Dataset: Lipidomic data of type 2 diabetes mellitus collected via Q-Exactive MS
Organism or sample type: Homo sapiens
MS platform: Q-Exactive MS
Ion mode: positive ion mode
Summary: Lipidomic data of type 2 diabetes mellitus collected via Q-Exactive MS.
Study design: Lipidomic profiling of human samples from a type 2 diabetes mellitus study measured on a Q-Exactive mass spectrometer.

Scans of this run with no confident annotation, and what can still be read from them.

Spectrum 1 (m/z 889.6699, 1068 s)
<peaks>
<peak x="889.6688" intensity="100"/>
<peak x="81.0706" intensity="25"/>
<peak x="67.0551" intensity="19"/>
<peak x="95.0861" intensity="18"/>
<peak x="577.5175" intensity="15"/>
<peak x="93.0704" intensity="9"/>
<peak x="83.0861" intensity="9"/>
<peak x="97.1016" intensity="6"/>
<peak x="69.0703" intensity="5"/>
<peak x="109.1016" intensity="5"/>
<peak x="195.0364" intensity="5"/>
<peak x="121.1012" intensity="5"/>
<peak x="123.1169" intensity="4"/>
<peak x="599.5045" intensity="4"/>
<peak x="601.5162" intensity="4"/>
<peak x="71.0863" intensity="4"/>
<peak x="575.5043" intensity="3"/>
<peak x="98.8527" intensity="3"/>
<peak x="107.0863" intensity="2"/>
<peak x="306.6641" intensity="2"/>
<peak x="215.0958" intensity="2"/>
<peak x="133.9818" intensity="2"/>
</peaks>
Ion formula probably C55H94KO6+.
Peak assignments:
67.0551 = C5H7+
69.0703 = C5H9+
71.0863 = C5H11+
81.0706 = C6H9+
83.0861 = C6H11+
93.0704 = C7H9+
95.0861 = C7H11+
97.1016 = C7H13+
107.0863 = C8H11+
109.1016 = C8H13+
121.1012 = C9H13+
123.1169 = C9H15+
575.5043 = C37H67O4+
599.5045 = C39H67O4+
889.6688 = C55H94KO6+ (precursor)

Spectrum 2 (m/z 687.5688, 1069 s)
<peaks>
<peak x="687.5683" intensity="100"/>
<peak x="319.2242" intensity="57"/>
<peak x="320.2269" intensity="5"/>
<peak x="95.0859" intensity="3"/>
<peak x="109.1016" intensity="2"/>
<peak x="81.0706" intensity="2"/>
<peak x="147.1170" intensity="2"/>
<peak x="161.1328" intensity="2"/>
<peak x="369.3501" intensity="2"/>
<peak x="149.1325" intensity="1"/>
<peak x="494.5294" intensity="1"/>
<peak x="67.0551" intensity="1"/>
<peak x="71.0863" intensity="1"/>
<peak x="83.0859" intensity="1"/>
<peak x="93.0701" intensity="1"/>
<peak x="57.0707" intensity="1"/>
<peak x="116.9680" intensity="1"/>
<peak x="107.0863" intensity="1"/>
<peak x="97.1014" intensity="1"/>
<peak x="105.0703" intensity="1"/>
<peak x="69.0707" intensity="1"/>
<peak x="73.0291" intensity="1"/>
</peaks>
Ion formula probably C45H76NaO3+.

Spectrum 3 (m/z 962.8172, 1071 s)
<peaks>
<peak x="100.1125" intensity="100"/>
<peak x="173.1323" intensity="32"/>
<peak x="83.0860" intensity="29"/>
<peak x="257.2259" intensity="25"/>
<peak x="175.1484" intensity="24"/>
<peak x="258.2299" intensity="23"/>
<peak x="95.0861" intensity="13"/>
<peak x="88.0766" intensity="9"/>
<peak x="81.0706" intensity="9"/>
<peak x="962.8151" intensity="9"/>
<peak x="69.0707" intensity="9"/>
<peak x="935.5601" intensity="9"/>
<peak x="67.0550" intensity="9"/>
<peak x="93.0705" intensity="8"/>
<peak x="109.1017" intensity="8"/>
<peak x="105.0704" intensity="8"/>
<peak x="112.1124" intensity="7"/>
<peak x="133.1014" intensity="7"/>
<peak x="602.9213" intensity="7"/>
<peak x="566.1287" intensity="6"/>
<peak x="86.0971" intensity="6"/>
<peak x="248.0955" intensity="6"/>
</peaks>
Fragments with one fitting formula: 133.1014 C10H13+, 112.1124 C7H14N+, 109.1017 C8H13+, 105.0704 C8H9+, 100.1125 C6H14N+, 95.0861 C7H11+, 93.0705 C7H9+, 88.0766 C4H10NO+, 86.0971 C5H12N+, 83.0860 C6H11+, 81.0706 C6H9+, 69.0707 C5H9+, 67.0550 C5H7+. Formula: undetermined. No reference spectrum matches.

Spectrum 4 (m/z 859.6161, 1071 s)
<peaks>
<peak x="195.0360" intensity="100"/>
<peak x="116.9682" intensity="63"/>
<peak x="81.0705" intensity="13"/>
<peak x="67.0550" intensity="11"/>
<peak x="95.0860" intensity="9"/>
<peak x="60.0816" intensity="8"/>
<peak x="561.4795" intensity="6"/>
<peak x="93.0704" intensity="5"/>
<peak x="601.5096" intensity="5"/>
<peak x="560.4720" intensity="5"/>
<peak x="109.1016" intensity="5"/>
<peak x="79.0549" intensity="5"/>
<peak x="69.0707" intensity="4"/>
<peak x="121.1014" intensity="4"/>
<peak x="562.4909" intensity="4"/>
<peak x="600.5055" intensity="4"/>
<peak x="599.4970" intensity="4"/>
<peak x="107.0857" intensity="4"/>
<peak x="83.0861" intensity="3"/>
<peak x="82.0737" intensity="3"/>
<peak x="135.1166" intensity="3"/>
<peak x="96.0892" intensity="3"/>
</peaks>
Fragments with one fitting formula: 95.0860 C7H11+, 93.0704 C7H9+, 81.0705 C6H9+, 67.0550 C5H7+. Formula: undetermined. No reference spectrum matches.

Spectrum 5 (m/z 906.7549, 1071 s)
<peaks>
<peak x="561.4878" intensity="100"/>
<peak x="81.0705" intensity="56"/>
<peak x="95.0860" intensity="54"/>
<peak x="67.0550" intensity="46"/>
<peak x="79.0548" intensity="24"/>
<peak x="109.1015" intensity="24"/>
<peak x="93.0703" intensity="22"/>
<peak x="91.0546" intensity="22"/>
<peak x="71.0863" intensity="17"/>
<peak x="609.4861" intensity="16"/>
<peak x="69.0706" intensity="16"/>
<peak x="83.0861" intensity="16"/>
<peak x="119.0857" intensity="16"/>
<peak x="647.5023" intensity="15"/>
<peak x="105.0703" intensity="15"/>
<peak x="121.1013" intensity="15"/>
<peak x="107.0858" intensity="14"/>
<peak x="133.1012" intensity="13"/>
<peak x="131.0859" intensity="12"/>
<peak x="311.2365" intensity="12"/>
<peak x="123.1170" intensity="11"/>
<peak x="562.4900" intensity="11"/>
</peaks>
Composition C58H100NO6+; not identified further. Likely class: Glycerolipids.
Peak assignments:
67.0550 = C5H7+
69.0706 = C5H9+
71.0863 = C5H11+
79.0548 = C6H7+
81.0705 = C6H9+
83.0861 = C6H11+
91.0546 = C7H7+
93.0703 = C7H9+
95.0860 = C7H11+
105.0703 = C8H9+
107.0858 = C8H11+
109.1015 = C8H13+
119.0857 = C9H11+
121.1013 = C9H13+
123.1170 = C9H15+
131.0859 = C10H11+
133.1012 = C10H13+

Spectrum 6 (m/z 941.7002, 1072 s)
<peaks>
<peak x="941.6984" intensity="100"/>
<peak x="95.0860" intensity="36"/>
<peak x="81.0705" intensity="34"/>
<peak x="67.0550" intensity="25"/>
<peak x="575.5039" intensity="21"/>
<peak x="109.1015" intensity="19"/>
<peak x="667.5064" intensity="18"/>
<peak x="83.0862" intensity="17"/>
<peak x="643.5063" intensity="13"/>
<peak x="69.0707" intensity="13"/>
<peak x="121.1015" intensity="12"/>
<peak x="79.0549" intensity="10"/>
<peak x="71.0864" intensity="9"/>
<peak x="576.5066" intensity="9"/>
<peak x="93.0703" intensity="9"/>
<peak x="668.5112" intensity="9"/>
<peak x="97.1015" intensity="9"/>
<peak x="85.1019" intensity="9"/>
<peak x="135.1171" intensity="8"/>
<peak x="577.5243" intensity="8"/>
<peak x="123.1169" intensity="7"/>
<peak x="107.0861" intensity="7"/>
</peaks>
Fragments with one fitting formula: 135.1171 C10H15+, 123.1169 C9H15+, 121.1015 C9H13+, 109.1015 C8H13+, 107.0861 C8H11+, 97.1015 C7H13+, 95.0860 C7H11+, 93.0703 C7H9+, 85.1019 C6H13+, 83.0862 C6H11+, 81.0705 C6H9+, 79.0549 C6H7+, 69.0707 C5H9+, 67.0550 C5H7+. Formula: undetermined. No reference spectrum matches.

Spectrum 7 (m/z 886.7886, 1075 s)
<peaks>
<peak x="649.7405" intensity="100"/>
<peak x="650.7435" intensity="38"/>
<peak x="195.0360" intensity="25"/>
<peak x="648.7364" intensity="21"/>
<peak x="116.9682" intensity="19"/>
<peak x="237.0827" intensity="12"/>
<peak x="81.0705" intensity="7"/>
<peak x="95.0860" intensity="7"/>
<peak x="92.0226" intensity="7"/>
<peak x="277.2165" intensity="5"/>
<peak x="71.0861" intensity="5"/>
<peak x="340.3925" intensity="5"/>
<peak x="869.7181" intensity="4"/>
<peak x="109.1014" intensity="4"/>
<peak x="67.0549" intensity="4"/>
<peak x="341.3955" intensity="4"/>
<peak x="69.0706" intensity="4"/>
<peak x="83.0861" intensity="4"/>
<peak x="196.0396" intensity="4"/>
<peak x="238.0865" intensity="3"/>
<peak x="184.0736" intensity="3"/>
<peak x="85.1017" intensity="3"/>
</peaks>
Ion formula probably C56H104NO6+. A better scan would help confirm this.

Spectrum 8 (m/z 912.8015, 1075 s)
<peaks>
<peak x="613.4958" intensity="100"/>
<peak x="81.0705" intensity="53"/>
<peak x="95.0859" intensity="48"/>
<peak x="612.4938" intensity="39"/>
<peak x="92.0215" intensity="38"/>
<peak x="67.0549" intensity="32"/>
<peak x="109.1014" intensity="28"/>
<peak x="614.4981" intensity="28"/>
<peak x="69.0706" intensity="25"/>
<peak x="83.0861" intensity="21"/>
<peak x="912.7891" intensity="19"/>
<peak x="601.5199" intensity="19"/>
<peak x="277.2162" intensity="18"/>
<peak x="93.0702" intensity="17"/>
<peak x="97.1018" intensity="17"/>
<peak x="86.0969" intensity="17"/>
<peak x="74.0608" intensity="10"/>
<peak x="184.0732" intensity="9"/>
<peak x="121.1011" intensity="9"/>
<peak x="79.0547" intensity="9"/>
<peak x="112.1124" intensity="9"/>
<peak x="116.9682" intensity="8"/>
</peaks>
Ion formula probably C58H106NO6+.
Peak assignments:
67.0549 = C5H7+
69.0706 = C5H9+
79.0547 = C6H7+
81.0705 = C6H9+
83.0861 = C6H11+
93.0702 = C7H9+
95.0859 = C7H11+
97.1018 = C7H13+
109.1014 = C8H13+
121.1011 = C9H13+
601.5199 = C39H69O4+

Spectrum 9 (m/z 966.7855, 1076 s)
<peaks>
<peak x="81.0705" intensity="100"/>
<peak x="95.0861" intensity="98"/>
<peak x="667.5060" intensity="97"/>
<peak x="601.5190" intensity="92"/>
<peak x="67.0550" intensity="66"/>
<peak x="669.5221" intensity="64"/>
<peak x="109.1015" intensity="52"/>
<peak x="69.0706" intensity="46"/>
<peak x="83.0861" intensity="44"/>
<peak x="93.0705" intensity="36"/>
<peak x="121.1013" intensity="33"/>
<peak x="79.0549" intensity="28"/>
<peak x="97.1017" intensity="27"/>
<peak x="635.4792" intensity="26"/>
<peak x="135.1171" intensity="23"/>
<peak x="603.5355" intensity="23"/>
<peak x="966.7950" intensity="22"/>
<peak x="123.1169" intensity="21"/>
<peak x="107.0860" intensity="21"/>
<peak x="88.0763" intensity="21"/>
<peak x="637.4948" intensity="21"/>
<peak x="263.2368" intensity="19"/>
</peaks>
Fragments with one fitting formula: 135.1171 C10H15+, 123.1169 C9H15+, 121.1013 C9H13+, 109.1015 C8H13+, 107.0860 C8H11+, 97.1017 C7H13+, 95.0861 C7H11+, 93.0705 C7H9+, 88.0763 C4H10NO+, 83.0861 C6H11+, 81.0705 C6H9+, 79.0549 C6H7+, 69.0706 C5H9+, 67.0550 C5H7+. Formula: undetermined. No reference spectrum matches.

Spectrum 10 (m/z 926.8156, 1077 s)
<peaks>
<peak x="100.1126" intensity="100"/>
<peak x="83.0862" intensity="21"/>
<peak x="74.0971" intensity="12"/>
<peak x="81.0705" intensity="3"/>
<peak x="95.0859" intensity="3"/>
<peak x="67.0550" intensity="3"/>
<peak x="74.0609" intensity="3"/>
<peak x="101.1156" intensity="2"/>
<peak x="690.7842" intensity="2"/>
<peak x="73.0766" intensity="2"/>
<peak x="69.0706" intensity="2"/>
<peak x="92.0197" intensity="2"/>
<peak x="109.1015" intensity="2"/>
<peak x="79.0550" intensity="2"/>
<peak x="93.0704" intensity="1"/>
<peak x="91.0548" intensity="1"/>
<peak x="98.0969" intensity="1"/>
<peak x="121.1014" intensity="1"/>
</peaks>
Ion formula probably C59H108NO6+.
Peak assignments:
83.0862 = C6H11+

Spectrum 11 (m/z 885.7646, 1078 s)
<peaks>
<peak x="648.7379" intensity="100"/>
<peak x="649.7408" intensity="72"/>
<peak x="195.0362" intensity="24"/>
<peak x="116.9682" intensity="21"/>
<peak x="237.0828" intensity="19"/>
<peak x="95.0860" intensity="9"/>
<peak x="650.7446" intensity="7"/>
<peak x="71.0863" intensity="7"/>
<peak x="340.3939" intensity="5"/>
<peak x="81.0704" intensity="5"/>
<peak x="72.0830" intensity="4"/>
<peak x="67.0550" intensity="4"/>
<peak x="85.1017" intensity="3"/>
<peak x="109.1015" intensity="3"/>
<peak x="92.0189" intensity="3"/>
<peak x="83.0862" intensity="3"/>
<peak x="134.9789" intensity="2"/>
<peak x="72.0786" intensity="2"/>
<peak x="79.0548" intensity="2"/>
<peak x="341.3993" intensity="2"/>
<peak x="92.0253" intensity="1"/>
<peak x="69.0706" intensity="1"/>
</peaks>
Ion formula probably C55H101N2O6+. This ion alone may not settle the call.

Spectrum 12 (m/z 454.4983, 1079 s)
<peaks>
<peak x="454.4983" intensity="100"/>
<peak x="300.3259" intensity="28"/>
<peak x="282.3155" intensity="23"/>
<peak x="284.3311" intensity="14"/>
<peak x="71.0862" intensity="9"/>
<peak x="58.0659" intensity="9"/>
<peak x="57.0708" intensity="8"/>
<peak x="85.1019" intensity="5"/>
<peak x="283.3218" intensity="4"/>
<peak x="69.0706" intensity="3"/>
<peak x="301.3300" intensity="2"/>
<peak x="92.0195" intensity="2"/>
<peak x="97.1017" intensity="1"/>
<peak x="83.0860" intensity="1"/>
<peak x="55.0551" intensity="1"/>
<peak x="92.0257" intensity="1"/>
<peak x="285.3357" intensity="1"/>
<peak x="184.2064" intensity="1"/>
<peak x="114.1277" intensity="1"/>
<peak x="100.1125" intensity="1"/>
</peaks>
Composition C30H64NO+; not identified further.

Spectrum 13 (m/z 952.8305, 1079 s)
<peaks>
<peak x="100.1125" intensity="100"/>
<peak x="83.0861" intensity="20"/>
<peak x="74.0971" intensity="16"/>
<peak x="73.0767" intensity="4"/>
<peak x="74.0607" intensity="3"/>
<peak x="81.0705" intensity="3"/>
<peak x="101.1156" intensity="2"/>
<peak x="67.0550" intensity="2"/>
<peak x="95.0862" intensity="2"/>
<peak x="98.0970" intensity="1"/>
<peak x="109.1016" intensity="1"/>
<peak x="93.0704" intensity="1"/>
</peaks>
Ion formula probably C61H110NO6+.
Peak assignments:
83.0861 = C6H11+

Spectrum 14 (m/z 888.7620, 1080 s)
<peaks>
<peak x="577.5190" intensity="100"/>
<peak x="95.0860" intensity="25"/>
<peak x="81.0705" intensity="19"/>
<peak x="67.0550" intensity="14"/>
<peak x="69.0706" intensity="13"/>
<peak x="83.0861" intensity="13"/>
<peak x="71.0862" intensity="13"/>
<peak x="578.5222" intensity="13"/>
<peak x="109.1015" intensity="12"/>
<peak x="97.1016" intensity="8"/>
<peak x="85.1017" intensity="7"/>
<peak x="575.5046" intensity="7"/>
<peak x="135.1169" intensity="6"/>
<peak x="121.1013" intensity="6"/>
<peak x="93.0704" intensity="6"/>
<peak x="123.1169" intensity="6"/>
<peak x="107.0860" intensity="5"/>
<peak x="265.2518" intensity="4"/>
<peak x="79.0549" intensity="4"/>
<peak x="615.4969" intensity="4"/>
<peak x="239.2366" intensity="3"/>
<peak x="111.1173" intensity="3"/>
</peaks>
Composition C55H102NO7+; not identified further.

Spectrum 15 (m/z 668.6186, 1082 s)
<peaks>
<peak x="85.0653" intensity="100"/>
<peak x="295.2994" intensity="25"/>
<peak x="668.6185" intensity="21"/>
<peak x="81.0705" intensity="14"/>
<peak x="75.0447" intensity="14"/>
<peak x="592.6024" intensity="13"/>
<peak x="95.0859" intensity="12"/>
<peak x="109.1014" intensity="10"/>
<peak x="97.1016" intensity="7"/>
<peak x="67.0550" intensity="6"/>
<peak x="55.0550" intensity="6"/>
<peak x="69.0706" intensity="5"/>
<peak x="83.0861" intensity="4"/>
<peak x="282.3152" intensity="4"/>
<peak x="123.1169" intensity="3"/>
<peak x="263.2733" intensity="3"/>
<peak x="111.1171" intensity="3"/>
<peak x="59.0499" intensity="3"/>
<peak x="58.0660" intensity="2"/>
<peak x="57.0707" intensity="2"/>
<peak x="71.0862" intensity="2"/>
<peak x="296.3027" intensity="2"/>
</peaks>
Ion formula probably C41H82NO5+.
Peak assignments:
55.0550 = C4H7+
67.0550 = C5H7+
69.0706 = C5H9+
75.0447 = C3H7O2+
81.0705 = C6H9+
83.0861 = C6H11+
85.0653 = C5H9O+
95.0859 = C7H11+
97.1016 = C7H13+
109.1014 = C8H13+
668.6185 = C41H82NO5+ (precursor)

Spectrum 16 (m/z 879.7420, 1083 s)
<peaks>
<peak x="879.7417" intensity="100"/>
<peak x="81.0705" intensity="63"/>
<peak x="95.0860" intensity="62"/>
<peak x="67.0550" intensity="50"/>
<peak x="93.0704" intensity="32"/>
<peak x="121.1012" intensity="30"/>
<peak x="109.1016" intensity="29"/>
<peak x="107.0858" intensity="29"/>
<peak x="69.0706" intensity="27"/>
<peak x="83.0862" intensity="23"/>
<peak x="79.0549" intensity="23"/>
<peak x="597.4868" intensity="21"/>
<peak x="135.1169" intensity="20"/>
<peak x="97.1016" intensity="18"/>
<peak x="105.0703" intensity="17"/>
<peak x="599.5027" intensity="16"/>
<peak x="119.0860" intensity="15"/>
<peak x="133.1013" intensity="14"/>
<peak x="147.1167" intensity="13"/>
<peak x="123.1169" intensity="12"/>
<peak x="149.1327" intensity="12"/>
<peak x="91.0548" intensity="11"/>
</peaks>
C55H100NaO6+; most likely C55H100O6 as [M+Na]+. No structure assigned. Likely class: Glycerolipids.
Peak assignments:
67.0550 = C5H7+
69.0706 = C5H9+
79.0549 = C6H7+
81.0705 = C6H9+
83.0862 = C6H11+
91.0548 = C7H7+
93.0704 = C7H9+
95.0860 = C7H11+
97.1016 = C7H13+
105.0703 = C8H9+
107.0858 = C8H11+
109.1016 = C8H13+
119.0860 = C9H11+
121.1012 = C9H13+
123.1169 = C9H15+
133.1013 = C10H13+
135.1169 = C10H15+
147.1167 = C11H15+
149.1327 = C11H17+
597.4868 = C37H66NaO4+
599.5027 = C37H68NaO4+
879.7417 = C55H100NaO6+ (precursor)

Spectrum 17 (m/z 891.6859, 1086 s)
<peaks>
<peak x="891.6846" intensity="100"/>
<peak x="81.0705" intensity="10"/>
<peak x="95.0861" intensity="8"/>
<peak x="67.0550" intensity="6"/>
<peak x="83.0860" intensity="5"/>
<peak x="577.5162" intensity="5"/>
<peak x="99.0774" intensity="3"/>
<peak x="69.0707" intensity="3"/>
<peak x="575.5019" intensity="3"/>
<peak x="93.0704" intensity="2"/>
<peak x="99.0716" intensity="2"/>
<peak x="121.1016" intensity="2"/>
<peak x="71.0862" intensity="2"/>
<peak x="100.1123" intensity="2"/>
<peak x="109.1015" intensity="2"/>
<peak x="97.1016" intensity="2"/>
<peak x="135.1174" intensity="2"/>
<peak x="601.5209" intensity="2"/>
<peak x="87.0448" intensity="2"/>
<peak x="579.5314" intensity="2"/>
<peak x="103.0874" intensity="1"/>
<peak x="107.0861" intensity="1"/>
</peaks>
Ion formula probably C55H96KO6+.
Peak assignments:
67.0550 = C5H7+
69.0707 = C5H9+
71.0862 = C5H11+
81.0705 = C6H9+
83.0860 = C6H11+
87.0448 = C4H7O2+
93.0704 = C7H9+
95.0861 = C7H11+
97.1016 = C7H13+
107.0861 = C8H11+
109.1015 = C8H13+
121.1016 = C9H13+
135.1174 = C10H15+
601.5209 = C39H69O4+
891.6846 = C55H96KO6+ (precursor)

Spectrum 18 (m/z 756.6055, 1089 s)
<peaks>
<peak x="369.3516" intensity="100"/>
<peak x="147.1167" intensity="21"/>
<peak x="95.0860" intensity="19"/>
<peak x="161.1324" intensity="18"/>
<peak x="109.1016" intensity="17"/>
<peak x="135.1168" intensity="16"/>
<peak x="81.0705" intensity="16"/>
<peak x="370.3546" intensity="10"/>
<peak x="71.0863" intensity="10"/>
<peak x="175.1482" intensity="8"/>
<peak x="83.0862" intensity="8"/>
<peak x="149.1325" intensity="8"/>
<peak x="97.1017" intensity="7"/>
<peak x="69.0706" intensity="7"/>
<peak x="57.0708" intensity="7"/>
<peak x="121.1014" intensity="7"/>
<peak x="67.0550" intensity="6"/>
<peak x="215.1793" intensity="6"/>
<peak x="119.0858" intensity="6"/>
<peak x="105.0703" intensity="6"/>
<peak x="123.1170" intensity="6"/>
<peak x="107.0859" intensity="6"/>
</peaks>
Fragments with one fitting formula: 149.1325 C11H17+, 123.1170 C9H15+, 121.1014 C9H13+, 119.0858 C9H11+, 109.1016 C8H13+, 107.0859 C8H11+, 105.0703 C8H9+, 97.1017 C7H13+, 95.0860 C7H11+, 83.0862 C6H11+, 81.0705 C6H9+, 71.0863 C5H11+, 69.0706 C5H9+, 67.0550 C5H7+. Formula: undetermined. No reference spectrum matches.

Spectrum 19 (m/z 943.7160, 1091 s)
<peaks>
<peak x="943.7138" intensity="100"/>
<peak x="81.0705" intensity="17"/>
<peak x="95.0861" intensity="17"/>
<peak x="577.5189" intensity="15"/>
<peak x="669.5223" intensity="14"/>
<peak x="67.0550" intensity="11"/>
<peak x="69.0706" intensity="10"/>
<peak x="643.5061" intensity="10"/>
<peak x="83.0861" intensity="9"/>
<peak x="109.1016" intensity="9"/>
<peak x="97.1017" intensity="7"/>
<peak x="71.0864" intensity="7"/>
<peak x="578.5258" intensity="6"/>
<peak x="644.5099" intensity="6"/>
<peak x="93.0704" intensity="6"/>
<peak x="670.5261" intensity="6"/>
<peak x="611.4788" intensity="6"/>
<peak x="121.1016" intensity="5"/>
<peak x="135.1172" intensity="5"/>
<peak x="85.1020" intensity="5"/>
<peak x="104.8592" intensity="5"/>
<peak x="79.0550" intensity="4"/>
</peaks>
Ion formula probably C59H100KO6+.
Peak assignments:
67.0550 = C5H7+
69.0706 = C5H9+
71.0864 = C5H11+
79.0550 = C6H7+
81.0705 = C6H9+
83.0861 = C6H11+
85.1020 = C6H13+
93.0704 = C7H9+
95.0861 = C7H11+
97.1017 = C7H13+
109.1016 = C8H13+
121.1016 = C9H13+
135.1172 = C10H15+
669.5223 = C41H74KO4+
943.7138 = C59H100KO6+ (precursor)

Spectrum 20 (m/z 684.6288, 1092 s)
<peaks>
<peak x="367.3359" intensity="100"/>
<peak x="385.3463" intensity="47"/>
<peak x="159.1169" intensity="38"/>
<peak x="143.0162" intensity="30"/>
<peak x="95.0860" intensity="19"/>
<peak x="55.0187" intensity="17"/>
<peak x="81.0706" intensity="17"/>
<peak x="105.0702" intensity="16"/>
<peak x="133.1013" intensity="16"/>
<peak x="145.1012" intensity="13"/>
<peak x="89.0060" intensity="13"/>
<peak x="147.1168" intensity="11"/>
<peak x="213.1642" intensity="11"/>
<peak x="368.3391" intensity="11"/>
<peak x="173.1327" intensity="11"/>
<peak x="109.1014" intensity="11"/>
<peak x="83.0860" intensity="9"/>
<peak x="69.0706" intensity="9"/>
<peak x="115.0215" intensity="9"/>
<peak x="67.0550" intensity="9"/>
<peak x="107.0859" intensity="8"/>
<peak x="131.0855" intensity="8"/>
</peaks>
C45H82NO3+; most likely C45H78O3 as [M+NH4]+. No structure assigned.

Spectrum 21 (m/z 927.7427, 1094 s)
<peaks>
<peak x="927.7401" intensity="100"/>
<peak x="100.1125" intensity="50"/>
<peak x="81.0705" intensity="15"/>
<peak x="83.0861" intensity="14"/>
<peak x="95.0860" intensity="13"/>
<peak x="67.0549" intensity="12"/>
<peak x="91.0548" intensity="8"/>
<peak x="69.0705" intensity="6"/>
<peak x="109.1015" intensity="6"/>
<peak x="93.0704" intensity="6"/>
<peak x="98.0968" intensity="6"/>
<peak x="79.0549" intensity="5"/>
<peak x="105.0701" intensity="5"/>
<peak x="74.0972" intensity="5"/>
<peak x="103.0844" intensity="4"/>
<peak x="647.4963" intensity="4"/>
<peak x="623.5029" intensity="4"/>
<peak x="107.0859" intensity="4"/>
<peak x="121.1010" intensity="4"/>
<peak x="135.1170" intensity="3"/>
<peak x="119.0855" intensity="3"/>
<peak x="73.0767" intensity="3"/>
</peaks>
Composition C59H100NaO6+; not identified further.
Peak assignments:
67.0549 = C5H7+
69.0705 = C5H9+
79.0549 = C6H7+
81.0705 = C6H9+
83.0861 = C6H11+
91.0548 = C7H7+
93.0704 = C7H9+
95.0860 = C7H11+
105.0701 = C8H9+
107.0859 = C8H11+
109.1015 = C8H13+
119.0855 = C9H11+
121.1010 = C9H13+
135.1170 = C10H15+
623.5029 = C39H68NaO4+
927.7401 = C59H100NaO6+ (precursor)

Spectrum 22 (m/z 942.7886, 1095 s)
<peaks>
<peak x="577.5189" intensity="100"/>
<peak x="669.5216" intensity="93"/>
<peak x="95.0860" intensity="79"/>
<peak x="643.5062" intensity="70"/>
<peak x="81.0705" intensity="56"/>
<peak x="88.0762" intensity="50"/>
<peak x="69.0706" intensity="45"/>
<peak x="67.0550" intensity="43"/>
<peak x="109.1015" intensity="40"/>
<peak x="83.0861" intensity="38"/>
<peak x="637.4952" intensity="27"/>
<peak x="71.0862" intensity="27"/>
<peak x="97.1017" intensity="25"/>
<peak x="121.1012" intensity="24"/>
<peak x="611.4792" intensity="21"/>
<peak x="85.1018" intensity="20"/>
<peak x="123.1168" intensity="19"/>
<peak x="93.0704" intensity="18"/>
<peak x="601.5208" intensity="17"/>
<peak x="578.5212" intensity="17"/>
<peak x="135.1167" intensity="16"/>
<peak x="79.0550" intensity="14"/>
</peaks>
Fragments with one fitting formula: 123.1168 C9H15+, 121.1012 C9H13+, 109.1015 C8H13+, 97.1017 C7H13+, 95.0860 C7H11+, 93.0704 C7H9+, 88.0762 C4H10NO+, 85.1018 C6H13+, 83.0861 C6H11+, 81.0705 C6H9+, 79.0550 C6H7+, 71.0862 C5H11+, 69.0706 C5H9+, 67.0550 C5H7+. Formula: undetermined. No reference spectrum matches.
